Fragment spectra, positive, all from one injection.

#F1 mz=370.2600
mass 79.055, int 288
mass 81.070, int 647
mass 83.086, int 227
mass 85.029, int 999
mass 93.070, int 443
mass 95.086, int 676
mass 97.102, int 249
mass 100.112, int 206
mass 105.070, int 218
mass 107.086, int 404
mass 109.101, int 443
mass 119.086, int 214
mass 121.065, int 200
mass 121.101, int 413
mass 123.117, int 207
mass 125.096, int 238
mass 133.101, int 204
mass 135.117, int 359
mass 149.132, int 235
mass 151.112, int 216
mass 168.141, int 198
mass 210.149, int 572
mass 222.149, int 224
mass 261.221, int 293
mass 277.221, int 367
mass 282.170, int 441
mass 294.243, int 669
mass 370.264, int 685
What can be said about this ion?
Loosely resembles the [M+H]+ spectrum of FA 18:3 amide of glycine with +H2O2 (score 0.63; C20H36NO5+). Tentative formulas, best first: C20H36NO5+, score 0.38. Low-mass fragments fit 149.132 C11H17+, 135.117 C10H15+, 123.117 C9H15+, 121.101 C9H13+, 119.086 C9H11+, 109.101 C8H13+, 107.086 C8H11+, 105.070 C8H9+, 100.112 C6H14N+, 97.102 C7H13+, 95.086 C7H11+, 93.070 C7H9+, 85.029 C4H5O2+, 83.086 C6H11+, 81.070 C6H9+, 79.055 C6H7+. Elutes at 5.0 min.

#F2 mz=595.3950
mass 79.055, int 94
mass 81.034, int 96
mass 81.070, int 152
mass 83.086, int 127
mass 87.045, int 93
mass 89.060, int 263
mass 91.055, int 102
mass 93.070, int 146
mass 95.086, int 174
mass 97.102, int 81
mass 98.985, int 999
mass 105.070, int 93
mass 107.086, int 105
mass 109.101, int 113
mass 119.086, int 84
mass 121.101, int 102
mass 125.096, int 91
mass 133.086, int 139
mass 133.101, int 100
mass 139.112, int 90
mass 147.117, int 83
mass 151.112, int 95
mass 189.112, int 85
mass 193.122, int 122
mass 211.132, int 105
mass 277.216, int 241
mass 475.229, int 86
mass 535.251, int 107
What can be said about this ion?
Tentative formulas, best first: C30H60O9P+, score 0.17. Low-mass fragments fit 147.117 C11H15+, 121.101 C9H13+, 119.086 C9H11+, 109.101 C8H13+, 107.086 C8H11+, 105.070 C8H9+, 97.102 C7H13+, 95.086 C7H11+, 93.070 C7H9+, 91.055 C7H7+, 89.060 C4H9O2+, 87.045 C4H7O2+, 83.086 C6H11+, 81.070 C6H9+, 81.034 C5H5O+, 79.055 C6H7+. Often a marker: 89.060 (polyethylene glycol unit); isomers are possible. Elutes at 5.0 min.

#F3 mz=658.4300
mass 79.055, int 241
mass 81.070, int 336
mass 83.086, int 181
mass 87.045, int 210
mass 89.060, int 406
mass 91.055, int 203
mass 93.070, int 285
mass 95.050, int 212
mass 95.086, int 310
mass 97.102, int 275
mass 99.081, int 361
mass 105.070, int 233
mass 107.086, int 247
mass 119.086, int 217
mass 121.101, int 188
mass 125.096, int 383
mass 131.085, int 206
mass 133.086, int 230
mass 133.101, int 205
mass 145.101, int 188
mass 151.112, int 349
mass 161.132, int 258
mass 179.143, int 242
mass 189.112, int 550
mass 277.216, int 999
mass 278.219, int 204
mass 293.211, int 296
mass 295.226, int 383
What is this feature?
Tentative formulas, best first: C38H60NO8+, score 0.62. Top candidate: [M+H]+ of C38H59NO8. Assuming C38H60NO8+: fragment formulas: 295.226 C18H31O3+, 293.211 C18H29O3+, 277.216 C18H29O2+, 189.112 C9H17O4+, 179.143 C12H19O+, 161.132 C12H17+, 151.112 C10H15O+, 145.101 C11H13+, 131.085 C10H11+, 125.096 C8H13O+, 121.101 C9H13+, 119.086 C9H11+, 107.086 C8H11+, 105.070 C8H9+, 99.081 C6H11O+, 97.102 C7H13+, 95.086 C7H11+, 95.050 C6H7O+, 93.070 C7H9+, 91.055 C7H7+, 87.045 C4H7O2+, 83.086 C6H11+, 81.070 C6H9+, 79.055 C6H7+. Elutes at 5.0 min.

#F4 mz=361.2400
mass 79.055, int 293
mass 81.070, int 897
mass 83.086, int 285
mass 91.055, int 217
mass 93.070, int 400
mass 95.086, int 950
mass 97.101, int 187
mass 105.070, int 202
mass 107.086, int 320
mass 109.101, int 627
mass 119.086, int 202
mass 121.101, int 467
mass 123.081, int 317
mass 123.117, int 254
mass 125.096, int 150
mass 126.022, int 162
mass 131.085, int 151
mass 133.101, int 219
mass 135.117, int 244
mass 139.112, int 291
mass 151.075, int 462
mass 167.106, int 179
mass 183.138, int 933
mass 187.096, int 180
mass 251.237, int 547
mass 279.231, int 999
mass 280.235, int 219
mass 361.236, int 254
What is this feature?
Tentative formulas, best first: C19H37O4S+, score 0.58. Top candidate: [M+H]+ of C19H36O4S. Assuming C19H37O4S+: peaks explained: 279.231 C18H31O2+, 251.237 C17H31O+, 187.096 C9H15O4+, 183.138 C11H19O2+, 167.106 C10H15O2+, 151.075 C9H11O2+, 139.112 C9H15O+, 135.117 C10H15+, 131.085 C10H11+, 125.096 C8H13O+, 123.117 C9H15+, 123.081 C8H11O+, 121.101 C9H13+, 119.086 C9H11+, 109.101 C8H13+, 107.086 C8H11+, 105.070 C8H9+, 97.101 C7H13+, 95.086 C7H11+, 93.070 C7H9+, 91.055 C7H7+, 83.086 C6H11+, 81.070 C6H9+, 79.055 C6H7+. Elutes at 5.0 min.

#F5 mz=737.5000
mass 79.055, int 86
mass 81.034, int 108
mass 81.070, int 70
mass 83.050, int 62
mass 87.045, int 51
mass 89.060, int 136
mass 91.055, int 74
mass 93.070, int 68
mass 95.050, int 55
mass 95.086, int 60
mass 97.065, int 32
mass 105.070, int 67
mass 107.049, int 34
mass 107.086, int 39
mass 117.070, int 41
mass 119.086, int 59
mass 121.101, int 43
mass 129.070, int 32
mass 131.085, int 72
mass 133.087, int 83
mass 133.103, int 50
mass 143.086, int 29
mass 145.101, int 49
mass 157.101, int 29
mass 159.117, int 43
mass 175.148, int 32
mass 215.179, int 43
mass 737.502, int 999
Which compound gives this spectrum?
Tentatively PPG (12), CC(O)COC(C)COC(C)COC(C)COC(C)COC(C)COC(C)COC(C)COC(C)COC(C)COC(C)COC(C)CO (C36H74O13, [M+Na]+). Likely class: Organooxygen compounds. Another ion of the same compound would help confirm this. (p = 0.60). Elutes at 4.9 min.
Peak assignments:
- 79.055 C6H7+
- 81.034 C5H5O+
- 81.070 C6H9+
- 83.050 C5H7O+
- 87.045 C4H7O2+
- 89.060 C4H9O2+
- 91.055 C7H7+
- 93.070 C7H9+
- 95.050 C6H7O+
- 95.086 C7H11+
- 97.065 C6H9O+
- 105.070 C8H9+
- 107.049 C7H7O+
- 107.086 C8H11+
- 117.070 C9H9+
- 119.086 C9H11+
- 121.101 C9H13+
- 129.070 C10H9+
- 131.085 C10H11+
- 143.086 C11H11+
- 145.101 C11H13+
- 157.101 C12H13+
- 159.117 C12H15+
- 175.148 C13H19+
- 215.179 C16H23+
- 737.502 C36H74NaO13+ precursor

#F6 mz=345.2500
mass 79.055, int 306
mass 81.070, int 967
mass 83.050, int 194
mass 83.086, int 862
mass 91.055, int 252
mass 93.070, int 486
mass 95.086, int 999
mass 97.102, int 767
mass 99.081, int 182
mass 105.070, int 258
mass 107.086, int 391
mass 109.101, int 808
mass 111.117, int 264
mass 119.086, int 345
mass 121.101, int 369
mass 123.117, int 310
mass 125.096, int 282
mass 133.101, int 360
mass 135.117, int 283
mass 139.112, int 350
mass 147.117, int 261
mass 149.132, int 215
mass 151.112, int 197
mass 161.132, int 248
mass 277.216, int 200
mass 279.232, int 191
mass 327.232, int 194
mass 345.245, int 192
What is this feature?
Tentative formulas, best first: C16H33N4O4+, score 0.22. Low-mass fragments fit 161.132 C12H17+, 149.132 C11H17+, 147.117 C11H15+, 135.117 C10H15+, 123.117 C9H15+, 121.101 C9H13+, 119.086 C9H11+, 111.117 C8H15+, 109.101 C8H13+, 107.086 C8H11+, 105.070 C8H9+, 99.081 C6H11O+, 97.102 C7H13+, 95.086 C7H11+, 93.070 C7H9+, 91.055 C7H7+, 83.086 C6H11+, 83.050 C5H7O+, 81.070 C6H9+, 79.055 C6H7+. Often a marker: 91.055 (benzyl or tropylium); isomers are possible. Elutes at 5.0 min.

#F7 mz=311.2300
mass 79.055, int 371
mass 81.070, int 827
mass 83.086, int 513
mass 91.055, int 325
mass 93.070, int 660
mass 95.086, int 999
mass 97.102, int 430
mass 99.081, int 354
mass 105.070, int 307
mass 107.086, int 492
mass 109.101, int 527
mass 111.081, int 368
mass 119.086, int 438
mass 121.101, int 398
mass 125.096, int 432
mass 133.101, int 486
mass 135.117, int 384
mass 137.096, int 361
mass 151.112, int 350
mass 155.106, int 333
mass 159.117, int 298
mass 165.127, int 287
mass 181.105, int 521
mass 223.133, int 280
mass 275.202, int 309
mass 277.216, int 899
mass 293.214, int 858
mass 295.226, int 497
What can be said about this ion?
Low-mass fragments fit 109.101 C8H13+, 107.086 C8H11+, 105.070 C8H9+, 99.081 C6H11O+, 97.102 C7H13+, 95.086 C7H11+, 93.070 C7H9+, 91.055 C7H7+, 83.086 C6H11+, 81.070 C6H9+, 79.055 C6H7+. Often a marker: 91.055 (benzyl or tropylium); isomers are possible. Elutes at 4.9 min.

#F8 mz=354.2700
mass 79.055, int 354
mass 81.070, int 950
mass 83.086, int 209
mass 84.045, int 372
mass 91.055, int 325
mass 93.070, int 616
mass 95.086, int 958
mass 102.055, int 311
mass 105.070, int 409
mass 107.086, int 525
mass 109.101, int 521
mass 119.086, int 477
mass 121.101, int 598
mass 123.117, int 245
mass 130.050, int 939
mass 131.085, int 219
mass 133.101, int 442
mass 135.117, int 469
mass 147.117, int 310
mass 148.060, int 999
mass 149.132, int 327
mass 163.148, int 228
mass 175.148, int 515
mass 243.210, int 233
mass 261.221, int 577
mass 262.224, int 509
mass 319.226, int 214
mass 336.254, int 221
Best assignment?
Low-mass fragments fit 149.132 C11H17+, 147.117 C11H15+, 135.117 C10H15+, 131.085 C10H11+, 130.050 C5H8NO3+, 123.117 C9H15+, 121.101 C9H13+, 119.086 C9H11+, 109.101 C8H13+, 107.086 C8H11+, 105.070 C8H9+, 102.055 C4H8NO2+, 95.086 C7H11+, 93.070 C7H9+, 91.055 C7H7+, 84.045 C4H6NO+, 83.086 C6H11+, 81.070 C6H9+, 79.055 C6H7+. Often a marker: 91.055 (benzyl or tropylium), 84.045 (glutamate or glutamine fragment); isomers are possible. Elutes at 5.0 min.

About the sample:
Sample origin: Homo sapiens
Mass spectrometer: Q Exactive
Study design: Skin swabs from the left hip of two human corpses were collected at multiple time points during a forensic decomposition study. The design follows days since placement and the transition before and after body rupture.
Preparation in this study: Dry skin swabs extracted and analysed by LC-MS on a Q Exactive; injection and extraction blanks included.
This injection: material: skin swab, left hip (dry swab); clinical group: post rupture; time: 16 days since placement
Title: Swabs from Forensics Body Decomposition Project
Repository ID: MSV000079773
